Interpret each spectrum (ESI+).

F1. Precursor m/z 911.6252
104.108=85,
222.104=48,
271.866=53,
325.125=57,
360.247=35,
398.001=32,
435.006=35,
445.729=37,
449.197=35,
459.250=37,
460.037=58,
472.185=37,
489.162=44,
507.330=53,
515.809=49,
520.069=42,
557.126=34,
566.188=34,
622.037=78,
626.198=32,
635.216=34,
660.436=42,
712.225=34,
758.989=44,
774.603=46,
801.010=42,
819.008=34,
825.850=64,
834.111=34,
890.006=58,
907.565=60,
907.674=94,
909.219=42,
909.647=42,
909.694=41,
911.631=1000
Tentative composition C45H92NaO16+. Another ion of the same compound would help confirm this. Retention time: 6.2 min.

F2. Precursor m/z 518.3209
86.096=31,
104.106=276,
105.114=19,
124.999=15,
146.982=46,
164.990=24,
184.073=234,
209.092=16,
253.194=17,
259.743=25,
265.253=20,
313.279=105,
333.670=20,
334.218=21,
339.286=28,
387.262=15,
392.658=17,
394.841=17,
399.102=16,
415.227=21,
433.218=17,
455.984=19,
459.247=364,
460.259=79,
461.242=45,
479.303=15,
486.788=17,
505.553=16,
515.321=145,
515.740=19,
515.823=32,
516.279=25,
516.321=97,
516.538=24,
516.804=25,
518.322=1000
Probably LPC 16:0, C24H50NO7P, as [M+Na]+. Confidence 0.74. Retention time: 6.2 min.
Peaks: 86.096 C5H12N+; 104.106 C5H14NO+; 146.982 C2H5NaO4P+; 265.253 C18H33O+; 339.286 C19H40NaO3+; 387.262 C19H41NaO4P+; 459.247 C21H41NaO7P+ loss of C3H9N; 518.322 C24H50NNaO7P+ precursor

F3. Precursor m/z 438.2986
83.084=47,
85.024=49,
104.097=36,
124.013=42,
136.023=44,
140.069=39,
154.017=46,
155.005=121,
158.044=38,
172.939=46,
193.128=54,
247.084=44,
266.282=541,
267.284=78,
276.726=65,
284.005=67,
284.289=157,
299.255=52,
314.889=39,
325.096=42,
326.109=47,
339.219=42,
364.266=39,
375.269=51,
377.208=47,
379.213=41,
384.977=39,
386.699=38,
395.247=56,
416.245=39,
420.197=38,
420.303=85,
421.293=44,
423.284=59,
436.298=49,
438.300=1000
Tentative composition C21H45NO6P+. A better scan would help confirm this. Retention time: 6.2 min.

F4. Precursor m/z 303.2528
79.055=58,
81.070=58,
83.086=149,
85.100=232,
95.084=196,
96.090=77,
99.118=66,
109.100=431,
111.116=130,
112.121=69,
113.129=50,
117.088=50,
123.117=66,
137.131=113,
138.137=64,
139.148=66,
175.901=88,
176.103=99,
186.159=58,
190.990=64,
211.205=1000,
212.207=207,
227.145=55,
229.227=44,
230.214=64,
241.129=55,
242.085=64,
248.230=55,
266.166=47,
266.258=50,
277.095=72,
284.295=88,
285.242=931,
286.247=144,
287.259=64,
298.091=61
A weak lead: MG 14:0, C17H34O4, [M+H]+. Confidence 0.52. Retention time: 6.3 min.
Peaks: 81.070 C6H9+; 83.086 C6H11+; 85.100 C6H13+; 95.084 C7H11+; 99.118 C7H15+; 111.116 C8H15+; 123.117 C9H15+; 139.148 C10H19+; 211.205 C14H27O+ loss of C3H8O3; 285.242 C17H33O3+ loss of H2O

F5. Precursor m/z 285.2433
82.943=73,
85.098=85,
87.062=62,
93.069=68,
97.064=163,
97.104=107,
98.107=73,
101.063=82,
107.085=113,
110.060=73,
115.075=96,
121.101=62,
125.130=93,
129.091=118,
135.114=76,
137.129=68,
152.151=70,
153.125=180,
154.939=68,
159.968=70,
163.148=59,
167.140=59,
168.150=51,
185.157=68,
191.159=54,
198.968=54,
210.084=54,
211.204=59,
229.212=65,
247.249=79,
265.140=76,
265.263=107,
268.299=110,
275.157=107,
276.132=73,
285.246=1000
Low-mass fragments fit 129.091 C7H13O2+. Retention time: 6.3 min.

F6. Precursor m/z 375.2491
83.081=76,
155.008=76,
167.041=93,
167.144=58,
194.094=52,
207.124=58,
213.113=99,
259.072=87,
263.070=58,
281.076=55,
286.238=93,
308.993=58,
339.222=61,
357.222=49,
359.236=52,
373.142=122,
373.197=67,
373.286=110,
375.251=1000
Tentative composition C21H36NaO4+. Another ion of the same compound would help confirm this. Retention time: 6.3 min.

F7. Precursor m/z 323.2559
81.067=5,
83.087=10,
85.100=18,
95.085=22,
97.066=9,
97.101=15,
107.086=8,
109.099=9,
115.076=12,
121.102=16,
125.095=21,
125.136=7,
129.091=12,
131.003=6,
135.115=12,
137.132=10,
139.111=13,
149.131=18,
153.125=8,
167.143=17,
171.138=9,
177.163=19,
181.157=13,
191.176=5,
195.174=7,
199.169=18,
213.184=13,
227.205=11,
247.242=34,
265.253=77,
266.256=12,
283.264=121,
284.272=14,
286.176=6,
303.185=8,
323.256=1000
Tentative composition C18H36NaO3+. Confidence 0.85. Retention time: 6.3 min.
Peaks: 85.100 C6H13+; 95.085 C7H11+; 97.101 C7H13+; 107.086 C8H11+; 115.076 C6H11O2+; 121.102 C9H13+; 125.095 C8H13O+; 129.091 C7H13O2+; 137.132 C10H17+; 139.111 C9H15O+; 149.131 C11H17+; 153.125 C8H18NaO+; 167.143 C11H19O+; 171.138 C10H19O2+; 181.157 C10H22NaO+; 195.174 C13H23O+; 199.169 C12H23O2+; 213.184 C13H25O2+; 247.242 C18H31+ loss of H5NaO3; 265.253 C18H33O+ loss of H3NaO2; 283.264 C18H35O2+ loss of HNaO; 323.256 C18H36NaO3+ precursor

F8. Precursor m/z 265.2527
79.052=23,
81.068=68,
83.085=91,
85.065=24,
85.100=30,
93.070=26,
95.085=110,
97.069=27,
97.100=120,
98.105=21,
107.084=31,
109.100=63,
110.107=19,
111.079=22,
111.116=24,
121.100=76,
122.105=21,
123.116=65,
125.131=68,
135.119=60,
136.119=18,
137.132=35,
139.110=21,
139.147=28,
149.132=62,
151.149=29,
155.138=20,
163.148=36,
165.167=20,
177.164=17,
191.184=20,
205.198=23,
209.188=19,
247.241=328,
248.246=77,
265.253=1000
C18H33O+; most likely C18H34O2 as [M+H-H2O]+. No structure assigned. A better scan would help confirm this. Confidence 0.89. Retention time: 6.3 min.
Peaks: 83.085 C6H11+; 85.065 C5H9O+; 93.070 C7H9+; 95.085 C7H11+; 109.100 C8H13+; 111.116 C8H15+; 123.116 C9H15+; 137.132 C10H17+; 149.132 C11H17+; 163.148 C12H19+; 177.164 C13H21+ loss of C5H12O; 247.241 C18H31+ loss of H2O; 265.253 C18H33O+ precursor

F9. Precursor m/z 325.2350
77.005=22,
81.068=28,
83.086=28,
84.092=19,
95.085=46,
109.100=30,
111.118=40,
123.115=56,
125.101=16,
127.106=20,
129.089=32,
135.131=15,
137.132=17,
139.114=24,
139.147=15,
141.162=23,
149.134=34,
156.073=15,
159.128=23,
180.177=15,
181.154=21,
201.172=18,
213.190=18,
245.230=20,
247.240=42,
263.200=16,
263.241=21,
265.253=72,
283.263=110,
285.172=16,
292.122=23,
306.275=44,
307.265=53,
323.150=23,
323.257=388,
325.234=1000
Ion formula C17H34NaO4+; adduct and structure open. Another ion of the same compound would help confirm this. Retention time: 6.4 min.

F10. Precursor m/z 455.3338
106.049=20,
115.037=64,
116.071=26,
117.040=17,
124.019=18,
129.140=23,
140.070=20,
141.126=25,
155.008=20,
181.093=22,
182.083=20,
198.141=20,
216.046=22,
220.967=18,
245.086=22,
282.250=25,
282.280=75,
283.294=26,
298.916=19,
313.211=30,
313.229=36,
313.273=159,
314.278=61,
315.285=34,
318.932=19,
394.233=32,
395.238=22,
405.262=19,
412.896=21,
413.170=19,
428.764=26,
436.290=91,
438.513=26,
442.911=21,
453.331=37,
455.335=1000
Tentative composition C24H48NaO6+. A better scan would help confirm this. Retention time: 6.4 min.

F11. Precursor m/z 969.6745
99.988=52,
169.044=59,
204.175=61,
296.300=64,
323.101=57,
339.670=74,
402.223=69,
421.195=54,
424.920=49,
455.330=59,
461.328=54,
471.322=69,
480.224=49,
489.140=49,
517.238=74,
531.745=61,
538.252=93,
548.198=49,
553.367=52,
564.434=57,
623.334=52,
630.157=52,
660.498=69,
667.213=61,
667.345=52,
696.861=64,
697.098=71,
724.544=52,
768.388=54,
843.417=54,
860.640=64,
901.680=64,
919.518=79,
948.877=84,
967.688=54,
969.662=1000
Tentative composition C48H98NaO17+. Another ion of the same compound would help confirm this. Retention time: 6.4 min.

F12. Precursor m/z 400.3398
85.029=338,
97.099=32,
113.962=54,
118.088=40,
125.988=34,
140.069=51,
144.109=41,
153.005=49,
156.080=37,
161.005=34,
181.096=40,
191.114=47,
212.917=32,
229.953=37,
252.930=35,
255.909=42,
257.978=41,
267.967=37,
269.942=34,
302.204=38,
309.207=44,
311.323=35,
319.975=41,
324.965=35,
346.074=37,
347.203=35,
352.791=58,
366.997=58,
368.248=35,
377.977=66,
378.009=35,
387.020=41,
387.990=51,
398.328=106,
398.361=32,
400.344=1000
Tentative composition C23H46NO4+. A better scan would help confirm this. Retention time: 6.5 min.

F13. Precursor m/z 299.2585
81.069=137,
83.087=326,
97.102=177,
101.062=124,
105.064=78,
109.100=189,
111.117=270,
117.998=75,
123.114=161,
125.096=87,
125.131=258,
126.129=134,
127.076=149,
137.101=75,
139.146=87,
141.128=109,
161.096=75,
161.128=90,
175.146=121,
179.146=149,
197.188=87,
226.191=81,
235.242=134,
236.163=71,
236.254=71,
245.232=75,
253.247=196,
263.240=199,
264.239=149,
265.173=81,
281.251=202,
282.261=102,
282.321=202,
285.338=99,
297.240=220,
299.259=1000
Ion formula C18H35O3+; adduct and structure open. A better scan would help confirm this. Retention time: 6.5 min.

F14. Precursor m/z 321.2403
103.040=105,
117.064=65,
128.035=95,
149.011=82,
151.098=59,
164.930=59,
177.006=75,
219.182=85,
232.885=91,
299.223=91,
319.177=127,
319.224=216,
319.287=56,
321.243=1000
Tentative composition C20H33O3+. A better scan would help confirm this. Retention time: 6.5 min.

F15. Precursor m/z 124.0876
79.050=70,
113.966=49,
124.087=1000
Tentative composition C6H10N3+. A better scan would help confirm this. Retention time: 6.5 min.

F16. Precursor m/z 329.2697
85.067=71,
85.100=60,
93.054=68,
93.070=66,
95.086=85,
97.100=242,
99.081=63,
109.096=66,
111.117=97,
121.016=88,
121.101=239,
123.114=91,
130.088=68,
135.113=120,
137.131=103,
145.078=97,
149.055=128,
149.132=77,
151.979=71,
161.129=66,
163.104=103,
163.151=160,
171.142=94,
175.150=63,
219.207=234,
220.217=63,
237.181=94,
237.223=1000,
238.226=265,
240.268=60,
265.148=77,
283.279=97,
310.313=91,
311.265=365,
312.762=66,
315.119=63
A weak lead: MG 16:1, C19H36O4, [M+H]+. A better scan would help confirm this. Confidence 0.52. Retention time: 6.5 min.
Peaks: 85.100 C6H13+; 93.054 C3H9O3+; 93.070 C7H9+; 95.086 C7H11+; 97.100 C7H13+; 99.081 C6H11O+; 111.117 C8H15+; 121.101 C9H13+; 137.131 C10H17+; 149.132 C11H17+; 237.223 C16H29O+ loss of C3H8O3

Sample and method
Organism: Homo sapiens
Instrument: impact
Clinical group: healthy
Material: feces
Method: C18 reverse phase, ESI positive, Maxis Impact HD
Time: day 6
Extract: ethanol-water (9:1)
Title: Malawi Legume Study
